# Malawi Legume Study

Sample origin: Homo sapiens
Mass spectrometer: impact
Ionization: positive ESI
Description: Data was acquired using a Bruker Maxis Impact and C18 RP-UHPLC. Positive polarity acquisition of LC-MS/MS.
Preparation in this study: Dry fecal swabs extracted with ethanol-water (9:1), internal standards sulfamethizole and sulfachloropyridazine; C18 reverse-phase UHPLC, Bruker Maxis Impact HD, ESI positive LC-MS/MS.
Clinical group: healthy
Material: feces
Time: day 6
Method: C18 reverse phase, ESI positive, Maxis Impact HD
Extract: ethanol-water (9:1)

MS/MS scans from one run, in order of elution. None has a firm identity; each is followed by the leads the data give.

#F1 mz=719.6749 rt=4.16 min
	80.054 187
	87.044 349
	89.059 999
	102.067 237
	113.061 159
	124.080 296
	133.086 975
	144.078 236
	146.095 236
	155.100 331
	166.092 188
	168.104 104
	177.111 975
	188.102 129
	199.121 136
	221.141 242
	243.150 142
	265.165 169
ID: Fragments with one fitting formula: 113.061 C6H9O2+, 89.059 C4H9O2+, 87.044 C4H7O2+. Possible markers: 89.059 (polyethylene glycol unit). No formula scored well. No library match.

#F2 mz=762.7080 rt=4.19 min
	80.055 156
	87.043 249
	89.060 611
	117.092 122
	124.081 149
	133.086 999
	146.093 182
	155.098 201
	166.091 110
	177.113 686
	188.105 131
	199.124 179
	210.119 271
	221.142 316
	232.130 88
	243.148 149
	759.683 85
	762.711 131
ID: Fragments with one fitting formula: 89.060 C4H9O2+, 87.043 C4H7O2+. Possible markers: 89.060 (polyethylene glycol unit). No formula scored well. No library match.

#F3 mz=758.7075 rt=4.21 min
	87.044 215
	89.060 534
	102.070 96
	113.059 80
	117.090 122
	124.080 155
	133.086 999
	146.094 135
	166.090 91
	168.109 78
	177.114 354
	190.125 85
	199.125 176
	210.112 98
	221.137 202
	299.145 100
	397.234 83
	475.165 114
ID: Fragments with one fitting formula: 89.060 C4H9O2+, 87.044 C4H7O2+. Possible markers: 89.060 (polyethylene glycol unit). No formula scored well. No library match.

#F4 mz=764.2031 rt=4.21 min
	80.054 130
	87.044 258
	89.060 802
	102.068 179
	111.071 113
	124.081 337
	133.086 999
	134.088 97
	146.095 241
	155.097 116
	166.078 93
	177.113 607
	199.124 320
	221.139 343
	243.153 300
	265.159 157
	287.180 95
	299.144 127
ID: Fragments with one fitting formula: 89.060 C4H9O2+, 87.044 C4H7O2+. Possible markers: 89.060 (polyethylene glycol unit). No formula scored well. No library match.

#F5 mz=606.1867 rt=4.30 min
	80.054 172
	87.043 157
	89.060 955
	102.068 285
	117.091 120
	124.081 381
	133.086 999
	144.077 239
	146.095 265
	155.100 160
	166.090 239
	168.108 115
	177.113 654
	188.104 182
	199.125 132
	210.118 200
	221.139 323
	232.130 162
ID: Fragments with one fitting formula: 89.060 C4H9O2+, 87.043 C4H7O2+. Possible markers: 89.060 (polyethylene glycol unit). No formula scored well. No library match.

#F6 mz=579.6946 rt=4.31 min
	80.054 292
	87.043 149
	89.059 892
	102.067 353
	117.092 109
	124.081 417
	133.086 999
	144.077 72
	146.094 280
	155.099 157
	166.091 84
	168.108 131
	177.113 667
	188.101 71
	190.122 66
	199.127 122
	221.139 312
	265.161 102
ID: Fragments with one fitting formula: 117.092 C6H13O2+, 89.059 C4H9O2+, 87.043 C4H7O2+. Possible markers: 89.059 (polyethylene glycol unit). No formula scored well. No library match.

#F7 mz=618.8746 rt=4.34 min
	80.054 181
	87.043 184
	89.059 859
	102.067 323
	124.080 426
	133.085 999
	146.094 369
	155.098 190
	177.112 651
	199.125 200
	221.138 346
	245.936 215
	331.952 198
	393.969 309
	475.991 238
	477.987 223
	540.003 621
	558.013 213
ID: Fragments with one fitting formula: 89.059 C4H9O2+, 87.043 C4H7O2+. Possible markers: 89.059 (polyethylene glycol unit). No formula scored well. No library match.

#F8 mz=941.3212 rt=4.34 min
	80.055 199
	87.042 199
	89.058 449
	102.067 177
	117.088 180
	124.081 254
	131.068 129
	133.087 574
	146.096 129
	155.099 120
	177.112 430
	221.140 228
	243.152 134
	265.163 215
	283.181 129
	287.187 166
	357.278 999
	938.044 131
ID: Fragments with one fitting formula: 146.096 C10H12N+. No formula scored well. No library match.

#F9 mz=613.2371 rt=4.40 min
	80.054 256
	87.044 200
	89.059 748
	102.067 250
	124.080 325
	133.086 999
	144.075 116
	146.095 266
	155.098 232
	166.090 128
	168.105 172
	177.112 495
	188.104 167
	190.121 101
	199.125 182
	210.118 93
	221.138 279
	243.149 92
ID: Fragments with one fitting formula: 89.059 C4H9O2+, 87.044 C4H7O2+. Possible markers: 89.059 (polyethylene glycol unit). No formula scored well. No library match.

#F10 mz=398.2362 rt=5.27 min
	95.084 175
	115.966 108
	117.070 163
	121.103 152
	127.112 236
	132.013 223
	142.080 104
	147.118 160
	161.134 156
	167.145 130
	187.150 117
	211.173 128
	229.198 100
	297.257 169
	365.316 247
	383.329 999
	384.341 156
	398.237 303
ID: Best ion formula, uncertain: C21H36NO4S+. This scan alone may not settle the call. Much of the strong signal is not assigned to this ion.

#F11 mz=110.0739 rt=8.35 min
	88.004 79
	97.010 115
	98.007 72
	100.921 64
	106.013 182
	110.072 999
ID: Ion C5H8N3+, likely [M+H]+ of C5H7N3; structure open.

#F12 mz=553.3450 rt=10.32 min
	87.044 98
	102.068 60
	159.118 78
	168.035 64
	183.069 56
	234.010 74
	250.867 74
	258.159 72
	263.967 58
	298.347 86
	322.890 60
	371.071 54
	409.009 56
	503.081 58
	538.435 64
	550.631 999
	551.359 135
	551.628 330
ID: Fragments with one fitting formula: 159.118 C12H15+, 87.044 C4H7O2+. No formula scored well. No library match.
